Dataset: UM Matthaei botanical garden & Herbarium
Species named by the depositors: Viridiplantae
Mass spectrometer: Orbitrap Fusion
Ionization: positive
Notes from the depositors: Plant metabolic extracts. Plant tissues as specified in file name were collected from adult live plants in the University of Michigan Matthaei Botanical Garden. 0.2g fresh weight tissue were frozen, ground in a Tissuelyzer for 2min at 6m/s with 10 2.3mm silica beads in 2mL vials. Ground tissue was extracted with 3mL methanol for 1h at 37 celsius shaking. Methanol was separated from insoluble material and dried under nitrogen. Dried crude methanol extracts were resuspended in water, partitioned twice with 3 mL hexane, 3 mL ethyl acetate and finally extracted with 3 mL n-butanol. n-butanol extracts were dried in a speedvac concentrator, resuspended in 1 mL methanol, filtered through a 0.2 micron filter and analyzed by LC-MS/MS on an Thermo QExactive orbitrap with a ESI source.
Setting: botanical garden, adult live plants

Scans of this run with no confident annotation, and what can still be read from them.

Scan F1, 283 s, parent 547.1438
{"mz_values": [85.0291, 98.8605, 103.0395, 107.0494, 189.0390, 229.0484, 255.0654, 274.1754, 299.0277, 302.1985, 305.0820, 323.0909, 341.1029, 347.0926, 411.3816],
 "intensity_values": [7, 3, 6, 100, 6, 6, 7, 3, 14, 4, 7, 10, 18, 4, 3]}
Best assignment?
Ion formula probably C26H27O13+. Confidence 0.70.
Fragment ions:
  347.0926 = C21H15O5+
  341.1029 = C19H17O6+
  323.0909 = C19H15O5+
  305.0820 = C19H13O4+
  255.0654 = C15H11O4+
  189.0390 = C7H9O6+
  107.0494 = C7H7O+
  103.0395 = C4H7O3+
  85.0291 = C4H5O2+

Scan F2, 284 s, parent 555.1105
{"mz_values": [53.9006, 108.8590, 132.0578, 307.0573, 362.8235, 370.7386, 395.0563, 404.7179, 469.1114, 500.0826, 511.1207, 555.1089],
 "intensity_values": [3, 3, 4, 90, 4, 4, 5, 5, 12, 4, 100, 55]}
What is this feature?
Likely Maackiain-3-O-glucosyl-6''-O-malonate, O=C(O)CC(=O)OCC1OC(Oc2ccc3c(c2)OCC2c4cc5c(cc4OC32)OCO5)C(O)C(O)C1O or a close isomer (C25H24O13, [M+Na]+). Class: Isoflavonoids. Confidence 0.78.
Fragment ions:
  555.1089 = C25H24NaO13+ precursor
  511.1207 = C24H24NaO11+ (loss of CO2)
  469.1114 = C22H22NaO10+ (loss of C3H2O3)
  307.0573 = C16H12NaO5+
Ranked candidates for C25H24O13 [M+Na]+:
  Maackiain-3-O-glucosyl-6''-O-malonate, O=C(O)CC(=O)OCC1OC(Oc2ccc3c(c2)OCC2c4cc5c(cc4OC32)OCO5)C(O)C(O)C1O (0.25)
  COc1ccc(-c2cc(=O)c3c(O)cc(OC4OC(COC(=O)CC(=O)O)C(O)C(O)C4O)cc3o2)cc1 (0.15)
  Biochanin A 7-(6-malonylglucoside), COc1ccc(-c2coc3cc(OC4OC(COC(=O)CC(=O)O)C(O)C(O)C4O)cc(O)c3c2=O)cc1 (0.13)
  not listed (0.47)

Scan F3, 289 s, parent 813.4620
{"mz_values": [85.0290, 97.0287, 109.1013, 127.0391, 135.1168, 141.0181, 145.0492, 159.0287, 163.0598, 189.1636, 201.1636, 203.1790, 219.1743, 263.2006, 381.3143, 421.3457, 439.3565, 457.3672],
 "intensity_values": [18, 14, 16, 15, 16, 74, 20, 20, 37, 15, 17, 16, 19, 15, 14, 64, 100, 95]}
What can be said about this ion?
Tentatively Kudzusaponin SA1, CC1(C)CC2C3=CCC4C5(C)CCC(OC6OC(C(=O)O)C(O)C(O)C6OC6OC(CO)C(O)C(O)C6O)C(C)(CO)C5CCC4(C)C3(C)CCC2(C)C(O)C1O or a related isomer (C42H68O15, [M+H]+). Confidence 0.52.
Fragment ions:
  457.3672 = C30H49O3+
  439.3565 = C30H47O2+
  421.3457 = C30H45O+
  381.3143 = C27H41O+
  263.2006 = C17H27O2+
  219.1743 = C15H23O+
  163.0598 = C6H11O5+
  159.0287 = C6H7O5+
  145.0492 = C6H9O4+
  141.0181 = C6H5O4+
  127.0391 = C6H7O3+
  109.1013 = C8H13+
  97.0287 = C5H5O2+
  85.0290 = C4H5O2+
Ranked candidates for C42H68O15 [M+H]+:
  Kudzusaponin SA1, CC1(C)CC2C3=CCC4C5(C)CCC(OC6OC(C(=O)O)C(O)C(O)C6OC6OC(CO)C(O)C(O)C6O)C(C)(CO)C5CCC4(C)C3(C)CCC2(C)C(O)C1O (0.16)
  not listed (0.84)

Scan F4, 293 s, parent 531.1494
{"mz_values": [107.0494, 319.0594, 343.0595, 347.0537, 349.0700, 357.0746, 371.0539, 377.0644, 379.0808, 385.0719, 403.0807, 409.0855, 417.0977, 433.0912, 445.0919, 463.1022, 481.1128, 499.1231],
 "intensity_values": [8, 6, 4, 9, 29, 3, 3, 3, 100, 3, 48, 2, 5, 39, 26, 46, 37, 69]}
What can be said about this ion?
Likely formula C26H26O12 ([M+H]+, ion C26H27O12+). Confidence 0.87.
Fragment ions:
  499.1231 = C25H23O11+ (loss of CH4O)
  481.1128 = C25H21O10+ (loss of CH6O2)
  463.1022 = C25H19O9+ (loss of CH8O3)
  445.0919 = C25H17O8+ (loss of CH10O4)
  433.0912 = C24H17O8+ (loss of C2H10O4)
  417.0977 = C24H17O7+
  403.0807 = C23H15O7+
  379.0808 = C21H15O7+
  349.0700 = C20H13O6+
  319.0594 = C19H11O5+
  107.0494 = C7H7O+

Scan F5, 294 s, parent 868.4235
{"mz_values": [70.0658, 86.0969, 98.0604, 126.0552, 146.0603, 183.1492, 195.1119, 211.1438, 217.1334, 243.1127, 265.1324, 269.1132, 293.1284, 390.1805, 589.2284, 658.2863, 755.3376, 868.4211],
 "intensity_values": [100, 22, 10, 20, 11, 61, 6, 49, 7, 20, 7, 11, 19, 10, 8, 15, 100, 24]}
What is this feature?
Low-mass fragments fit 126.0552 C6H8NO2+, 98.0604 C5H8NO+, 86.0969 C5H12N+, 70.0658 C4H8N+. Commonly read as 86.0969 (leucine or isoleucine immonium), 70.0658 (proline immonium), though other structures fit.

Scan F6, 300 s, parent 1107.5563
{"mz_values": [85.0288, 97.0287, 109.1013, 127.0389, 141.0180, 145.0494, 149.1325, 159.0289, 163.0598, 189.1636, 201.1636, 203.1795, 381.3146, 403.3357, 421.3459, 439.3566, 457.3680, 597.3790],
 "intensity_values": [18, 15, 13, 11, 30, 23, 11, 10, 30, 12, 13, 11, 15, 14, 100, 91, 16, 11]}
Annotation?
Tentatively CC1(C)CC2C3=CCC4C5(C)CCC(OC6OC(C(=O)O)C(O)C(O)C6OC6OC(CO)C(O)C(O)C6O)C(C)(CO)C5CCC4(C)C3(C)CCC2(C)C(OC2OCC(O)C(O)C2OC2OC(CO)C(O)C(O)C2O)C1O or a related isomer (C53H86O24, [M+H]+). Confidence 0.52.
Fragment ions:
  457.3680 = C30H49O3+
  439.3566 = C30H47O2+
  421.3459 = C30H45O+
  403.3357 = C30H43+
  381.3146 = C27H41O+
  163.0598 = C6H11O5+
  159.0289 = C6H7O5+
  145.0494 = C6H9O4+
  141.0180 = C6H5O4+
  127.0389 = C6H7O3+
  109.1013 = C8H13+
  97.0287 = C5H5O2+
  85.0288 = C4H5O2+
Ranked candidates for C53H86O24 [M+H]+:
  Soyasaponin A2, CC1(C)CC2C3=CCC4C5(C)CCC(OC6OC(C(=O)O)C(O)C(O)C6OC6OC(CO)C(O)C(O)C6O)C(C)(CO)C5CCC4(C)C3(C)CCC2(C)C(OC2OCC(O)C(OC3OC(CO)C(O)C(O)C3O)C2O)C1O (0.24)
  CC1(C)CC2C3=CCC4C5(C)CCC(OC6OC(C(=O)O)C(O)C(O)C6OC6OC(CO)C(O)C(O)C6OC6OC(CO)C(O)C(O)C6O)C(C)(CO)C5CCC4(C)C3(C)CCC2(C)C(OC2OCC(O)C(O)C2O)C1O (0.10)
  CC1(C)CC2C3=CCC4C5(C)CCC(OC6OC(C(=O)O)C(O)C(O)C6OC6OC(CO)C(O)C(O)C6O)C(C)(CO)C5CCC4(C)C3(C)CCC2(C)C(OC2OCC(O)C(O)C2OC2OC(CO)C(O)C(O)C2O)C1O (0.09)
  not listed (0.57)

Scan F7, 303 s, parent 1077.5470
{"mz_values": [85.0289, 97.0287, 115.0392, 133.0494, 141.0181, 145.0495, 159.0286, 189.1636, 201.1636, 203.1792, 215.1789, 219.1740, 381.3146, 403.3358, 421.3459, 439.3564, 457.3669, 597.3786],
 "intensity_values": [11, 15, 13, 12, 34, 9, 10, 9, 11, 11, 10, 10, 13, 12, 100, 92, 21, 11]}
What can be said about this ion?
Tentatively CC1(C)CC2C3=CCC4C5(C)CCC(OC6OC(C(=O)O)C(O)C(O)C6OC6OC(CO)C(O)C(O)C6O)C(C)(CO)C5CCC4(C)C3(C)CCC2(C)C(OC2OCC(O)C(OC3OCC(O)C(O)C3O)C2O)C1O or a related isomer (C52H84O23, [M+H]+). Confidence 0.52.
Fragment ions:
  597.3786 = C36H53O7+
  457.3669 = C30H49O3+
  439.3564 = C30H47O2+
  421.3459 = C30H45O+
  403.3358 = C30H43+
  381.3146 = C27H41O+
  219.1740 = C15H23O+
  215.1789 = C16H23+
  159.0286 = C6H7O5+
  145.0495 = C6H9O4+
  141.0181 = C6H5O4+
  133.0494 = C5H9O4+
  115.0392 = C5H7O3+
  97.0287 = C5H5O2+
  85.0289 = C4H5O2+

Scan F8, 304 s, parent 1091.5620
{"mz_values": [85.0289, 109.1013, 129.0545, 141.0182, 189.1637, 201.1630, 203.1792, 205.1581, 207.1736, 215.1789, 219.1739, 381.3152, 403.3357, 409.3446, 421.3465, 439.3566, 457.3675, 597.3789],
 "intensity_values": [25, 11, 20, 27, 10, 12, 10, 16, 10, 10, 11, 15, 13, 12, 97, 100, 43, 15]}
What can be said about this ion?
Tentatively CC1OC(OC2C(OC3C(OC4CCC5(C)C(CCC6(C)C5CC=C5C7CC(C)(C)C(OC8OCC(O)C(O)C8O)C(O)C7(C)CCC56C)C4(C)CO)OC(C(=O)O)C(O)C3O)OC(CO)C(O)C2O)C(O)C(O)C1O or a related isomer (C53H86O23, [M+H]+). Confidence 0.52.
Fragment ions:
  457.3675 = C30H49O3+
  439.3566 = C30H47O2+
  421.3465 = C30H45O+
  403.3357 = C30H43+
  381.3152 = C27H41O+
  219.1739 = C15H23O+
  215.1789 = C16H23+
  207.1736 = C14H23O+
  205.1581 = C14H21O+
  141.0182 = C6H5O4+
  129.0545 = C6H9O3+
  109.1013 = C8H13+
  85.0289 = C4H5O2+
Ranked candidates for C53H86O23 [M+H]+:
  Kudzusaponin SA3, CC1OC(OC2C(OC3C(OC4CCC5(C)C(CCC6(C)C5CC=C5C7CC(C)(C)C(O)C(OC8OCC(O)C(O)C8O)C7(C)CCC56C)C4(C)CO)OC(C(=O)O)C(O)C3O)OC(CO)C(O)C2O)C(O)C(O)C1O (0.15)
  CC1OC(OC2C(OC3C(OC4CCC5(C)C(CCC6(C)C5CC=C5C7CC(C)(C)C(OC8OCC(O)C(O)C8O)C(O)C7(C)CCC56C)C4(C)CO)OC(C(=O)O)C(O)C3O)OC(CO)C(O)C2O)C(O)C(O)C1O (0.03)
  not listed (0.82)

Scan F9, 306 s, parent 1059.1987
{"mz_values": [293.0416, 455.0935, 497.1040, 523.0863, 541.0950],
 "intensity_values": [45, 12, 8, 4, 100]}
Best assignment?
Composition C48H44NaO26+; not identified further. Some main peaks are unassigned, so the spectrum may be mixed.

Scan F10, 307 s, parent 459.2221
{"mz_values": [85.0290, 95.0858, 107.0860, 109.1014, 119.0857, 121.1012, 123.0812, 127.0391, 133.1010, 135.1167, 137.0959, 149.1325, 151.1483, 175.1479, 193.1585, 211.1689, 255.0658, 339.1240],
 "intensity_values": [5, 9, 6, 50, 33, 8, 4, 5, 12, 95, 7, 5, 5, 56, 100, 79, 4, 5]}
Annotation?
Tentatively CC1=CC(=O)CC(C)(C)C1CCC(C)OC1OC(COC(=O)CC(=O)O)C(O)C(O)C1O or a related isomer (C22H34O10, [M+H]+). Class: Fatty Acyls. Confidence 0.70.
Fragment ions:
  211.1689 = C13H23O2+
  193.1585 = C13H21O+
  151.1483 = C11H19+
  137.0959 = C9H13O+
  133.1010 = C10H13+
  127.0391 = C6H7O3+
  123.0812 = C8H11O+
  121.1012 = C9H13+
  119.0857 = C9H11+
  109.1014 = C8H13+
  107.0860 = C8H11+
  95.0858 = C7H11+
  85.0290 = C4H5O2+
Ranked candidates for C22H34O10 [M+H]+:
  CC1=CC(=O)CC(C)(C)C1CCC(C)OC1OC(COC(=O)CC(=O)O)C(O)C(O)C1O (0.70)
  not listed (0.30)

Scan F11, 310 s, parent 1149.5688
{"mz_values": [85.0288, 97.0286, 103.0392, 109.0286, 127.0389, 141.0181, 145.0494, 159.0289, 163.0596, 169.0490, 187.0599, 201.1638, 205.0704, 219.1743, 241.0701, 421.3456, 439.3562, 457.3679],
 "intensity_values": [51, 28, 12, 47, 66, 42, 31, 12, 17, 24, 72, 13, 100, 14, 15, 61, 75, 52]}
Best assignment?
Tentatively CC(=O)OC1CC(C)(C)CC2C3=CCC4C5(C)CCC(OC6OC(C(=O)O)C(O)C(OC7OCC(O)C(O)C7OC7OC(CO)C(O)C(O)C7O)C6OC6OC(CO)C(O)C(O)C6O)C(C)(C)C5CCC4(C)C3(C)CC(O)C12CO or a related isomer (C55H88O25, [M+H]+). Confidence 0.50.
Fragment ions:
  457.3679 = C30H49O3+
  439.3562 = C30H47O2+
  421.3456 = C30H45O+
  241.0701 = C11H13O6+
  219.1743 = C15H23O+
  205.0704 = C8H13O6+
  187.0599 = C8H11O5+
  169.0490 = C8H9O4+
  163.0596 = C6H11O5+
  159.0289 = C6H7O5+
  145.0494 = C6H9O4+
  141.0181 = C6H5O4+
  127.0389 = C6H7O3+
  109.0286 = C6H5O2+
  103.0392 = C4H7O3+
  97.0286 = C5H5O2+
  85.0288 = C4H5O2+

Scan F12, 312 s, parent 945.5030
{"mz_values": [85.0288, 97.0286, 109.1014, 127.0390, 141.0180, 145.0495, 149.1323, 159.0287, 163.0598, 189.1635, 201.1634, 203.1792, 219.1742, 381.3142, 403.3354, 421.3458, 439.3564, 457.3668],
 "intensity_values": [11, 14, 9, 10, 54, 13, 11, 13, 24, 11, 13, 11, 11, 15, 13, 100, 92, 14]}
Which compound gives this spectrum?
Likely formula C47H76O19 ([M+H]+, ion C47H77O19+). Confidence 0.99.
Fragment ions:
  457.3668 = C30H49O3+
  439.3564 = C30H47O2+
  421.3458 = C30H45O+
  403.3354 = C30H43+
  381.3142 = C27H41O+
  219.1742 = C15H23O+
  163.0598 = C6H11O5+
  159.0287 = C6H7O5+
  145.0495 = C6H9O4+
  141.0180 = C6H5O4+
  127.0390 = C6H7O3+
  109.1014 = C8H13+
  97.0286 = C5H5O2+
  85.0288 = C4H5O2+
Ranked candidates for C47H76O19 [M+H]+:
  Kudzusaponin SA2, CC1(C)CC2C3=CCC4C5(C)CCC(OC6OC(C(=O)O)C(O)C(O)C6OC6OC(CO)C(O)C(O)C6O)C(C)(CO)C5CCC4(C)C3(C)CCC2(C)C(OC2OCC(O)C(O)C2O)C1O (0.25)
  CC1(C)CC2C3=CCC4C5(C)CCC(OC6OC(C(=O)O)C(O)C(O)C6O)C(C)(CO)C5CCC4(C)C3(C)CCC2(C)C(OC2OCC(O)C(OC3OC(CO)C(O)C(O)C3O)C2O)C1O (0.04)
  not listed (0.71)

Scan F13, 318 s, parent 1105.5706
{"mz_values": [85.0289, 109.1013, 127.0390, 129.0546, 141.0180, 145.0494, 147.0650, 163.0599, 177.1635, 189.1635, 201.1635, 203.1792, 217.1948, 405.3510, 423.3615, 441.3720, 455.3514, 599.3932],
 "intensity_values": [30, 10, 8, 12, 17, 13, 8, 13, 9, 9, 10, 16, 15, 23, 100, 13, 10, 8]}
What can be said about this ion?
Likely formula C54H86O23 ([M+H]+, ion C54H87O23+). Class: Prenol lipids. The selected precursor is its M+2 isotope peak. Confidence 0.77.

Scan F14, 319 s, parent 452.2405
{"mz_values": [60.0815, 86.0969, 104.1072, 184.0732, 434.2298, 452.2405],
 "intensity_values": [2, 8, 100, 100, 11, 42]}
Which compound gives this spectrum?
Likely formula C20H38NO8P ([M+H]+, ion C20H39NO8P+). Class: Glycerophospholipids. Confidence 0.84.
Fragment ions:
  452.2405 = C20H39NO8P+ precursor
  434.2298 = C20H37NO7P+ (loss of H2O)
  184.0732 = C5H15NO4P+
  104.1072 = C5H14NO+
  86.0969 = C5H12N+

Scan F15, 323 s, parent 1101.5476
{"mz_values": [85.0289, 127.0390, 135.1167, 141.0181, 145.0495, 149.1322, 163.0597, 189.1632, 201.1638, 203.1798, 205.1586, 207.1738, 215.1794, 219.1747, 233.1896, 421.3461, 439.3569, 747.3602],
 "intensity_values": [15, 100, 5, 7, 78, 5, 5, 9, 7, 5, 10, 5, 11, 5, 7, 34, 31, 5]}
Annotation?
Tentatively CC1(C)CCC2(C(=O)OC3OC(CO)C(O)C(O)C3O)CCC3(C)C(=CCC4C5(C)CCC(OC6OC(C(=O)O)C(O)C(O)C6OC6OC(CO)C(OC7OC(CO)C(O)C(O)C7O)C(O)C6O)C(C)(C)C5CCC43C)C2C1 or a related isomer (C54H86O24, [M+H-H2O]+). Confidence 0.50.
Fragment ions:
  747.3602 = C39H55O14+
  439.3569 = C30H47O2+
  421.3461 = C30H45O+
  233.1896 = C16H25O+
  219.1747 = C15H23O+
  215.1794 = C16H23+
  207.1738 = C14H23O+
  205.1586 = C14H21O+
  163.0597 = C6H11O5+
  145.0495 = C6H9O4+
  141.0181 = C6H5O4+
  127.0390 = C6H7O3+
  85.0289 = C4H5O2+

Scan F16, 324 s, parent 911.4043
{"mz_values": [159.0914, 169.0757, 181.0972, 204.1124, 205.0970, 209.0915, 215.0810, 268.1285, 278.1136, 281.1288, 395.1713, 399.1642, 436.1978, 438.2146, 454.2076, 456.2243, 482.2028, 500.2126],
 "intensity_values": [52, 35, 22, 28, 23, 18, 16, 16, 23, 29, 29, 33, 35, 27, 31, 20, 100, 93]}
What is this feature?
Ion formula probably C45H55N10O11+. Confidence 0.63.
Fragment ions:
  281.1288 = C17H17N2O2+
  278.1136 = C13H16N3O4+
  268.1285 = C12H18N3O4+
  215.0810 = C12H11N2O2+
  209.0915 = C10H13N2O3+
  205.0970 = C11H13N2O2+
  204.1124 = C11H14N3O+
  181.0972 = C9H13N2O2+
  169.0757 = C11H9N2+
  159.0914 = C10H11N2+

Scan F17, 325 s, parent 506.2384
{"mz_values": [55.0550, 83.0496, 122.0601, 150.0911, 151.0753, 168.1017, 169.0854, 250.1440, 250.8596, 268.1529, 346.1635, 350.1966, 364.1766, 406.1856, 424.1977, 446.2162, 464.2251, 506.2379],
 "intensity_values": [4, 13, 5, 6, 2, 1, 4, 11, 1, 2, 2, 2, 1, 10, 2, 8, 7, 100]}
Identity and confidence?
Tentative formulas, best first: C26H36NO9+, score 0.67. If C26H36NO9+: fragment formulas: 446.2162 C24H32NO7+, 424.1977 C21H30NO8+, 406.1856 C21H28NO7+, 364.1766 C19H26NO6+, 350.1966 C19H28NO5+, 346.1635 C19H24NO5+, 250.1440 C14H20NO3+, 169.0854 C9H13O3+, 168.1017 C9H14NO2+, 151.0753 C9H11O2+, 150.0911 C9H12NO+, 83.0496 C5H7O+, 55.0550 C4H7+.

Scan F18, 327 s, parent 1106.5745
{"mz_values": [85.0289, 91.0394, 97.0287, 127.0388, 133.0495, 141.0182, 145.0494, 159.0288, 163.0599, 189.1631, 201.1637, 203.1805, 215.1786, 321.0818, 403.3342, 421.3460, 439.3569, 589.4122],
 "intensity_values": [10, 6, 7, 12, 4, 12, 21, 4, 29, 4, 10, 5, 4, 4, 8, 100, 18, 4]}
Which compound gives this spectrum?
Tentatively Pseudo-ginsenoside-RI3, CC1(C)CCC2(C(=O)OC3OCC(O)C(O)C3O)CCC3(C)C(=CCC4C5(C)CCC(OC6OC(COC7OC(C(=O)O)C(O)C(O)C7OC7OC(CO)C(O)C(O)C7O)C(O)C(O)C6O)C(C)(C)C5CCC43C)C2C1 or a related isomer (C53H84O23, [M+NH4]+). Class: Prenol lipids. Confidence 0.51.
Fragment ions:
  439.3569 = C30H47O2+
  421.3460 = C30H45O+
  403.3342 = C30H43+
  321.0818 = C12H17O10+
  163.0599 = C6H11O5+
  159.0288 = C6H7O5+
  145.0494 = C6H9O4+
  141.0182 = C6H5O4+
  127.0388 = C6H7O3+
  97.0287 = C5H5O2+
  91.0394 = C3H7O3+
  85.0289 = C4H5O2+

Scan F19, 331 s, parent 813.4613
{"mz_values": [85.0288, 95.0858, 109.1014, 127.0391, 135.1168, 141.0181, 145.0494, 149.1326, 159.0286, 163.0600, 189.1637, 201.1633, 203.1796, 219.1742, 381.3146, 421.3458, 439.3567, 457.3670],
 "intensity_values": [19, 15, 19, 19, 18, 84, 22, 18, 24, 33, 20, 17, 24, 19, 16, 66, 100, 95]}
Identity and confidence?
Tentatively Kudzusaponin SA1, CC1(C)CC2C3=CCC4C5(C)CCC(OC6OC(C(=O)O)C(O)C(O)C6OC6OC(CO)C(O)C(O)C6O)C(C)(CO)C5CCC4(C)C3(C)CCC2(C)C(O)C1O or a related isomer (C42H68O15, [M+H]+). Confidence 0.52.
Fragment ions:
  457.3670 = C30H49O3+
  439.3567 = C30H47O2+
  421.3458 = C30H45O+
  381.3146 = C27H41O+
  219.1742 = C15H23O+
  163.0600 = C6H11O5+
  159.0286 = C6H7O5+
  145.0494 = C6H9O4+
  141.0181 = C6H5O4+
  127.0391 = C6H7O3+
  109.1014 = C8H13+
  95.0858 = C7H11+
  85.0288 = C4H5O2+
Ranked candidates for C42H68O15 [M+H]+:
  Kudzusaponin SA1, CC1(C)CC2C3=CCC4C5(C)CCC(OC6OC(C(=O)O)C(O)C(O)C6OC6OC(CO)C(O)C(O)C6O)C(C)(CO)C5CCC4(C)C3(C)CCC2(C)C(O)C1O (0.16)
  not listed (0.84)

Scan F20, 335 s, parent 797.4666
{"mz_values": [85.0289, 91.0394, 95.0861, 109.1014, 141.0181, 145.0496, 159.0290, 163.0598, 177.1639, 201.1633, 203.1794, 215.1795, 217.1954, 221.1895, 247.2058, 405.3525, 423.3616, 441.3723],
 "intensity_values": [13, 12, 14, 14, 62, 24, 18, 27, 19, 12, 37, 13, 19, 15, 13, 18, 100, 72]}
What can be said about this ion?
Tentatively Soyasaponin III, CC1(C)CC(O)C2(C)CCC3(C)C(=CCC4C5(C)CCC(OC6OC(C(=O)O)C(O)C(O)C6OC6OC(CO)C(O)C(O)C6O)C(C)(CO)C5CCC43C)C2C1 or a related isomer (C42H68O14, [M+H]+). Confidence 0.52.
Fragment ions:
  441.3723 = C30H49O2+
  423.3616 = C30H47O+
  405.3525 = C30H45+
  247.2058 = C17H27O+
  221.1895 = C15H25O+
  217.1954 = C16H25+
  215.1795 = C16H23+
  163.0598 = C6H11O5+
  159.0290 = C6H7O5+
  145.0496 = C6H9O4+
  141.0181 = C6H5O4+
  109.1014 = C8H13+
  95.0861 = C7H11+
  91.0394 = C3H7O3+
  85.0289 = C4H5O2+
Ranked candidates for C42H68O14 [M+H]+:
  Soyasaponin III, CC1(C)CC(O)C2(C)CCC3(C)C(=CCC4C5(C)CCC(OC6OC(C(=O)O)C(O)C(O)C6OC6OC(CO)C(O)C(O)C6O)C(C)(CO)C5CCC43C)C2C1 (0.29)
  not listed (0.71)

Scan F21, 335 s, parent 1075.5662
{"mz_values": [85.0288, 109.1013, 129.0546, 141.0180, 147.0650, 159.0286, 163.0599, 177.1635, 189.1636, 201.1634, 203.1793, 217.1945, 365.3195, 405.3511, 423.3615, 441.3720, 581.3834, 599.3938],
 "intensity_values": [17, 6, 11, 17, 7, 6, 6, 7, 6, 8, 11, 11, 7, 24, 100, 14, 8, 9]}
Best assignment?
Likely CC1OC(OC2CC(C)(C)CC3C4=CCC5C6(C)CCC(OC7OC(C(=O)O)C(O)C(O)C7OC7OC(CO)C(O)C(O)C7OC7OCC(O)C(O)C7O)C(C)(CO)C6CCC5(C)C4(C)CCC23C)C(O)C(O)C1O or a close isomer (C53H86O22, [M+H]+). Confidence 0.83.
Fragment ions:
  599.3938 = C36H55O7+
  441.3720 = C30H49O2+
  423.3615 = C30H47O+
  405.3511 = C30H45+
  365.3195 = C27H41+
  217.1945 = C16H25+
  163.0599 = C6H11O5+
  159.0286 = C6H7O5+
  147.0650 = C6H11O4+
  141.0180 = C6H5O4+
  129.0546 = C6H9O3+
  109.1013 = C8H13+
  85.0288 = C4H5O2+

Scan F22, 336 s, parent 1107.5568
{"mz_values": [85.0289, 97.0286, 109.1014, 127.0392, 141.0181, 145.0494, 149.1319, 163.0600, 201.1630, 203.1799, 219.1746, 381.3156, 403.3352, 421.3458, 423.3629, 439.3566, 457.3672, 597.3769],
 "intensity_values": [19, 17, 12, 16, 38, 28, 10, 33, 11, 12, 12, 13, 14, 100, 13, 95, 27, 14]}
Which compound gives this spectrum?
Tentatively CC1(C)CC2C3=CCC4C5(C)CCC(OC6OC(C(=O)O)C(O)C(O)C6OC6OC(CO)C(O)C(O)C6O)C(C)(CO)C5CCC4(C)C3(C)CCC2(C)C(OC2OCC(O)C(O)C2OC2OC(CO)C(O)C(O)C2O)C1O or a related isomer (C53H86O24, [M+H]+). Confidence 0.52.
Fragment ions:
  457.3672 = C30H49O3+
  439.3566 = C30H47O2+
  423.3629 = C30H47O+
  421.3458 = C30H45O+
  403.3352 = C30H43+
  381.3156 = C27H41O+
  219.1746 = C15H23O+
  163.0600 = C6H11O5+
  145.0494 = C6H9O4+
  141.0181 = C6H5O4+
  127.0392 = C6H7O3+
  109.1014 = C8H13+
  97.0286 = C5H5O2+
  85.0289 = C4H5O2+
Ranked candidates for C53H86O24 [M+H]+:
  Soyasaponin A2, CC1(C)CC2C3=CCC4C5(C)CCC(OC6OC(C(=O)O)C(O)C(O)C6OC6OC(CO)C(O)C(O)C6O)C(C)(CO)C5CCC4(C)C3(C)CCC2(C)C(OC2OCC(O)C(OC3OC(CO)C(O)C(O)C3O)C2O)C1O (0.24)
  CC1(C)CC2C3=CCC4C5(C)CCC(OC6OC(C(=O)O)C(O)C(O)C6OC6OC(CO)C(O)C(O)C6OC6OC(CO)C(O)C(O)C6O)C(C)(CO)C5CCC4(C)C3(C)CCC2(C)C(OC2OCC(O)C(O)C2O)C1O (0.10)
  CC1(C)CC2C3=CCC4C5(C)CCC(OC6OC(C(=O)O)C(O)C(O)C6OC6OC(CO)C(O)C(O)C6O)C(C)(CO)C5CCC4(C)C3(C)CCC2(C)C(OC2OCC(O)C(O)C2OC2OC(CO)C(O)C(O)C2O)C1O (0.09)
  not listed (0.57)

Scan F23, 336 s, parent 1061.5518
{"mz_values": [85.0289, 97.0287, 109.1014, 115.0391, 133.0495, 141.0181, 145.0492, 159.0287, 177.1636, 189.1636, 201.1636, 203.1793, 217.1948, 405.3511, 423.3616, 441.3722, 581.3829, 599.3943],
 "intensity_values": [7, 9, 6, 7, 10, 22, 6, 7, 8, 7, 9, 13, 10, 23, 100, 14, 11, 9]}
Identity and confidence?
Likely formula C52H84O22 ([M+H]+, ion C52H85O22+). Confidence 0.79.
Fragment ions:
  599.3943 = C36H55O7+
  441.3722 = C30H49O2+
  423.3616 = C30H47O+
  405.3511 = C30H45+
  217.1948 = C16H25+
  159.0287 = C6H7O5+
  145.0492 = C6H9O4+
  141.0181 = C6H5O4+
  133.0495 = C5H9O4+
  115.0391 = C5H7O3+
  109.1014 = C8H13+
  97.0287 = C5H5O2+
  85.0289 = C4H5O2+

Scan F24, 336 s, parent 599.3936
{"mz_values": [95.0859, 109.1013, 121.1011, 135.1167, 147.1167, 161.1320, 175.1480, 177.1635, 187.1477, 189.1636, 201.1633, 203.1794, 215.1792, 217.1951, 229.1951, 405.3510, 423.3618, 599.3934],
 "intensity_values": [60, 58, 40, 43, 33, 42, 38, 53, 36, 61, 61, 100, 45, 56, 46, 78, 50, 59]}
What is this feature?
Tentatively soyasapogenol B 3-O-beta-glucuronide, CC1(C)CC(O)C2(C)CCC3(C)C(=CCC4C5(C)CCC(OC6OC(C(=O)O)C(O)C(O)C6O)C(C)(CO)C5CCC43C)C2C1 or a related isomer (C36H58O9, [M+H-2H2O]+). Confidence 0.51.
Fragment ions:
  599.3934 = C36H55O7+ precursor
  423.3618 = C30H47O+
  405.3510 = C30H45+
  229.1951 = C17H25+
  217.1951 = C16H25+
  215.1792 = C16H23+
  187.1477 = C14H19+
  147.1167 = C11H15+
  121.1011 = C9H13+
  109.1013 = C8H13+
  95.0859 = C7H11+
Ranked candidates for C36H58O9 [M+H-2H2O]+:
  soyasapogenol B 3-O-beta-glucuronide, CC1(C)CC(O)C2(C)CCC3(C)C(=CCC4C5(C)CCC(OC6OC(C(=O)O)C(O)C(O)C6O)C(C)(CO)C5CCC43C)C2C1 (0.24)
  not listed (0.76)

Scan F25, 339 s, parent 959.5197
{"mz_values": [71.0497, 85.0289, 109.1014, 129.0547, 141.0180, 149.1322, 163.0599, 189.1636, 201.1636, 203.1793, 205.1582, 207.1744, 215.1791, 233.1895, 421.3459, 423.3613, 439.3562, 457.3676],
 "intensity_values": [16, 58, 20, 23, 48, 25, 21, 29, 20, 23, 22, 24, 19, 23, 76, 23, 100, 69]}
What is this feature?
Tentatively soyasaponin A3, CC1OC(OC2C(OC3C(OC4CCC5(C)C(CCC6(C)C5CC=C5C7CC(C)(C)C(O)C(O)C7(C)CCC56C)C4(C)CO)OC(C(=O)O)C(O)C3O)OC(CO)C(O)C2O)C(O)C(O)C1O or a related isomer (C48H78O19, [M+H]+). Confidence 0.53.
Fragment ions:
  457.3676 = C30H49O3+
  439.3562 = C30H47O2+
  423.3613 = C30H47O+
  421.3459 = C30H45O+
  233.1895 = C16H25O+
  215.1791 = C16H23+
  207.1744 = C14H23O+
  205.1582 = C14H21O+
  163.0599 = C6H11O5+
  141.0180 = C6H5O4+
  129.0547 = C6H9O3+
  109.1014 = C8H13+
  85.0289 = C4H5O2+
  71.0497 = C4H7O+
Ranked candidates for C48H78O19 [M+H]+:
  CC1OC(OC2C(OC3C(OC4CCC5(C)C(CCC6(C)C5CC=C5C7CC(C)(CO)CC(O)C7(C)CCC56C)C4(C)CO)OC(C(=O)O)C(O)C3O)OC(CO)C(O)C2O)C(O)C(O)C1O (0.20)
  soyasaponin A3, CC1OC(OC2C(OC3C(OC4CCC5(C)C(CCC6(C)C5CC=C5C7CC(C)(C)C(O)C(O)C7(C)CCC56C)C4(C)CO)OC(C(=O)O)C(O)C3O)OC(CO)C(O)C2O)C(O)C(O)C1O (0.10)
  not listed (0.70)
